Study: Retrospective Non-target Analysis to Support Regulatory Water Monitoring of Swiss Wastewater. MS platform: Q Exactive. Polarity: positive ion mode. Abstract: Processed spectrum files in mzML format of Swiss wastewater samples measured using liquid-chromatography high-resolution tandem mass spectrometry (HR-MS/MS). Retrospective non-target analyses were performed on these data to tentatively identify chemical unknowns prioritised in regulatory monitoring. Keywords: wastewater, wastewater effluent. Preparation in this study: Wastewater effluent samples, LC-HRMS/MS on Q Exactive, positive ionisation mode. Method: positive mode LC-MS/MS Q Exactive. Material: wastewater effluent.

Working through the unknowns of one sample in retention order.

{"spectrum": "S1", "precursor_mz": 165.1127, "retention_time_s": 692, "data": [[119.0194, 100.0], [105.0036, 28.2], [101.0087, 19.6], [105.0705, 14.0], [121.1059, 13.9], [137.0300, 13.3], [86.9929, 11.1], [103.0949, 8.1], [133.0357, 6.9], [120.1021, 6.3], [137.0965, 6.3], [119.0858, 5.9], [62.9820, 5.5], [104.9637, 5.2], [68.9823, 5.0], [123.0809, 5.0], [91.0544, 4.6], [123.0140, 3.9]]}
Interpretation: Ion formula probably C7H17O4+. The call may need more than this one scan. Some main peaks are unassigned, so the spectrum may be mixed.

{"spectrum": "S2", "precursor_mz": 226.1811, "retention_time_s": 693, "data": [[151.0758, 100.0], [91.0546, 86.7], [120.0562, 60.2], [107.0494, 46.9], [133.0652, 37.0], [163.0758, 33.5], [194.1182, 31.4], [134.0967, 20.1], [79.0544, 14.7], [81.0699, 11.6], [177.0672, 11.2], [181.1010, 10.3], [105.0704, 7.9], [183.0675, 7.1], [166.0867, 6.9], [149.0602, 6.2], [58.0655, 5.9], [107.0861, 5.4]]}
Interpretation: Ion formula probably C13H24NO2+. The call may need more than this one scan.

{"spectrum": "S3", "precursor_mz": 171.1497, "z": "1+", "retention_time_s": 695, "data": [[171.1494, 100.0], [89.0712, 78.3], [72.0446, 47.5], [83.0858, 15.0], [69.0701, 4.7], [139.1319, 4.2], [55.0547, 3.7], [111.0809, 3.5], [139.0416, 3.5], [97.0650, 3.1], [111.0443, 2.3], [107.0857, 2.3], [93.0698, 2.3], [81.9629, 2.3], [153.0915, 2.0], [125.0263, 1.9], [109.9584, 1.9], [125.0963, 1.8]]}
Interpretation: Tentatively 3-Cyclohexyl-1,1-dimethylurea, CN(C)C(=O)NC1CCCCC1 (C9H18N2O, [M+H]+). (p = 0.64).
Peak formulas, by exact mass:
  55.0547 C4H7+ loss of C5H12N2O
  69.0701 C5H9+ loss of C4H10N2O
  72.0446 C3H6NO+ loss of C6H13N
  83.0858 C6H11+ loss of C3H8N2O
  89.0712 C3H9N2O+ loss of C6H10
  111.0809 C7H11O+ loss of C2H8N2
  171.1494 C9H19N2O+ precursor
Candidates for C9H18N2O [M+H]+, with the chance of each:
  3-Cyclohexyl-1,1-dimethylurea, CN(C)C(=O)NC1CCCCC1 0.64
  something else 0.36

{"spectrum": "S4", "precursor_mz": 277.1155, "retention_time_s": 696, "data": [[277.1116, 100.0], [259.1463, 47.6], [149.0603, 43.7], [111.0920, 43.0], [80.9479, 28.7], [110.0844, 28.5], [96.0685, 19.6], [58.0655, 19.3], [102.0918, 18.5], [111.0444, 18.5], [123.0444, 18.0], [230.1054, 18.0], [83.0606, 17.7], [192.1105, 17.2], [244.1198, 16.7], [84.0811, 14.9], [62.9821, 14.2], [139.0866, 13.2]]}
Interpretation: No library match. No confident formula. Small ions: 139.0866 C7H11N2O+, 123.0444 C7H7O2+, 111.0920 C6H11N2+, 111.0444 C6H7O2+, 102.0918 C5H12NO+, 84.0811 C5H10N+, 83.0606 C4H7N2+, 58.0655 C3H8N+. Commonly read as 84.0811 (lysine or pipecolate immonium), though other structures fit.

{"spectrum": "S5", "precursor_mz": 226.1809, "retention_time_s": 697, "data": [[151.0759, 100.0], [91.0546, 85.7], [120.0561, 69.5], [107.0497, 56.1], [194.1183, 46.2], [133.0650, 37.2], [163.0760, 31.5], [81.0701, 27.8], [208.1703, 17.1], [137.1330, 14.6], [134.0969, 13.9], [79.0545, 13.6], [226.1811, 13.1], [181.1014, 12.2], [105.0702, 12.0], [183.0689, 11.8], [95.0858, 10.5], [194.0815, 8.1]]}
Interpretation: Ion formula probably C13H24NO2+. The call may need more than this one scan.

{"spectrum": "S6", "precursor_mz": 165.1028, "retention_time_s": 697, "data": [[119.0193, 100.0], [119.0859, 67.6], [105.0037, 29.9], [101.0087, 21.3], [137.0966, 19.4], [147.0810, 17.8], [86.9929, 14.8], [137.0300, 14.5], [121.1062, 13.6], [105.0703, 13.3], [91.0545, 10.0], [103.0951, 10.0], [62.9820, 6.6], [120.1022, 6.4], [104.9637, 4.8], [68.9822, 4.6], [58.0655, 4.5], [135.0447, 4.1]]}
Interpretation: The ion is C9H13N2O+. A better scan would help confirm this.

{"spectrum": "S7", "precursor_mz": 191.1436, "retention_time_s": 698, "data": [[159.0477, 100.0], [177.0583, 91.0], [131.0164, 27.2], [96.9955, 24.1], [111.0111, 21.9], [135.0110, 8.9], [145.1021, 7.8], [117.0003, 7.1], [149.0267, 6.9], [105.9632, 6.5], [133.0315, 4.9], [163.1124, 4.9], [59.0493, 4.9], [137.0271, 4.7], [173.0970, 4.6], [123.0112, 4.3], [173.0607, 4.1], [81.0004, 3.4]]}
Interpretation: Ion formula probably C13H19O+. Some main peaks are unassigned, so the spectrum may be mixed.

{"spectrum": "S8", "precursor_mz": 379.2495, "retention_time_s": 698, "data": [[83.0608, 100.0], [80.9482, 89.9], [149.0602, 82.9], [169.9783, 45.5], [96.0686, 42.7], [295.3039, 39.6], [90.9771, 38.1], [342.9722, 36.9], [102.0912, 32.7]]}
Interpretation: The ion is C22H35O5+. A better scan would help confirm this.

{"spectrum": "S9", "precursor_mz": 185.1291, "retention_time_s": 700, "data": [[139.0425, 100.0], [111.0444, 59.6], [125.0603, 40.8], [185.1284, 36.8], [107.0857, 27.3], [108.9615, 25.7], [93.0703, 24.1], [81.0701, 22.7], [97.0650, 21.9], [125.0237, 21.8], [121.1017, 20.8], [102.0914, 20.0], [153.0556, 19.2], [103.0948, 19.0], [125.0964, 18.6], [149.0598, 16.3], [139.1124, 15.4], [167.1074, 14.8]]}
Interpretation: Ion formula probably C9H17N2O2+. A better scan would help confirm this. (p = 0.87).
Peak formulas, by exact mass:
  81.0701 C6H9+ loss of C3H8N2O2
  93.0703 C7H9+ loss of C2H8N2O2
  97.0650 C6H9O+ loss of C3H8N2O
  102.0914 C5H12NO+ loss of C4H5NO
  107.0857 C8H11+ loss of CH6N2O2
  111.0444 C6H7O2+ loss of C3H10N2
  125.0603 C7H9O2+ loss of C2H8N2
  125.0964 C8H13O+ loss of CH4N2O
  185.1284 C9H17N2O2+ precursor

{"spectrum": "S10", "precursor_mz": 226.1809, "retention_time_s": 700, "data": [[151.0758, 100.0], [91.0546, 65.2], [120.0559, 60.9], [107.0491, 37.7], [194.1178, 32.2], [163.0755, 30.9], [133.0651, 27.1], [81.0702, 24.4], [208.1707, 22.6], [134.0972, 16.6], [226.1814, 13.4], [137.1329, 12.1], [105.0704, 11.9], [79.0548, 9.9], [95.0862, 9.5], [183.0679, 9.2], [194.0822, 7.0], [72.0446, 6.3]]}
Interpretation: Ion formula probably C13H24NO2+. The call may need more than this one scan.

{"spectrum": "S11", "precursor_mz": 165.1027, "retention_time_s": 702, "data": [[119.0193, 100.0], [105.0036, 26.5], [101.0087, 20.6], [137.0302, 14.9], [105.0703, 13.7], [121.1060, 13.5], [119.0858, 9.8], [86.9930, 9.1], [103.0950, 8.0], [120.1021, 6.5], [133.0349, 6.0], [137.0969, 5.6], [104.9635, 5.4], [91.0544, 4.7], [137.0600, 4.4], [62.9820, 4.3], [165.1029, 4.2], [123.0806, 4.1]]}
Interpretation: The ion is C9H13N2O+. A better scan would help confirm this. Some main peaks are unassigned, so the spectrum may be mixed.

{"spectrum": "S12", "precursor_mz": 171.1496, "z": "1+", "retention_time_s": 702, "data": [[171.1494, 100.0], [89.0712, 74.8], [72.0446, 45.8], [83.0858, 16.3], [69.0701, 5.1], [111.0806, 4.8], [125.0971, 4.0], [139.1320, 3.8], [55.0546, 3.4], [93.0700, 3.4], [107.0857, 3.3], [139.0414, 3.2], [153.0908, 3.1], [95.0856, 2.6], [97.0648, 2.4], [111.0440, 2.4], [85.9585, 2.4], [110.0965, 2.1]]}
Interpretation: Tentatively 3-Cyclohexyl-1,1-dimethylurea, CN(C)C(=O)NC1CCCCC1 (C9H18N2O, [M+H]+). (p = 0.64).
Peak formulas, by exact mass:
  55.0546 C4H7+ loss of C5H12N2O
  69.0701 C5H9+ loss of C4H10N2O
  72.0446 C3H6NO+ loss of C6H13N
  83.0858 C6H11+ loss of C3H8N2O
  89.0712 C3H9N2O+ loss of C6H10
  93.0700 C7H9+ loss of C2H10N2O
  107.0857 C8H11+ loss of CH8N2O
  111.0806 C7H11O+ loss of C2H8N2
  125.0971 C8H13O+ loss of CH6N2
  171.1494 C9H19N2O+ precursor
Candidates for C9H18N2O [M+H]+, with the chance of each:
  3-Cyclohexyl-1,1-dimethylurea, CN(C)C(=O)NC1CCCCC1 0.64
  something else 0.36

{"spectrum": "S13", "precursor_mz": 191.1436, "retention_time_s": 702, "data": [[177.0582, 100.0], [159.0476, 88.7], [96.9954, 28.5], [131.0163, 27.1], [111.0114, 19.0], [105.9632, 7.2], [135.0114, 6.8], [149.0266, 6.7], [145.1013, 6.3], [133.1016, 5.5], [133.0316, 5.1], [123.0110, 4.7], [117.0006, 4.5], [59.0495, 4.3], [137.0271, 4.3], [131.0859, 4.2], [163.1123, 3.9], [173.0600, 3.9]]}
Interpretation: Ion formula probably C13H19O+. Some main peaks are unassigned, so the spectrum may be mixed.

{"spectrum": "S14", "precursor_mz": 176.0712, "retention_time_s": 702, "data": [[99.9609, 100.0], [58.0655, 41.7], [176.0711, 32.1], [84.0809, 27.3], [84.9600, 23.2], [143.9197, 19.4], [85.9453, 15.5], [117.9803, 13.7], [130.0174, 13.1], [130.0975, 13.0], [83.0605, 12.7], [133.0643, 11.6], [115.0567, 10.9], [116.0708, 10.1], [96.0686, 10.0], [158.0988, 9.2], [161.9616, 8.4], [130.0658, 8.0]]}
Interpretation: Ion formula probably C10H10NO2+. The call may need more than this one scan.

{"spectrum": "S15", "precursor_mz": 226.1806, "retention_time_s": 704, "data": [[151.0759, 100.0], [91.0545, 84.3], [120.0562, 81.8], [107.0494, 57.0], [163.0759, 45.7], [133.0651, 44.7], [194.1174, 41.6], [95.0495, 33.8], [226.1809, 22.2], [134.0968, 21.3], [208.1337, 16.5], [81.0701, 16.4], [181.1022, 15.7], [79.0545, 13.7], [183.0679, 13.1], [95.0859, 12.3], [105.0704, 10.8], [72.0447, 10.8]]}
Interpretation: Ion formula probably C13H24NO2+. The call may need more than this one scan.
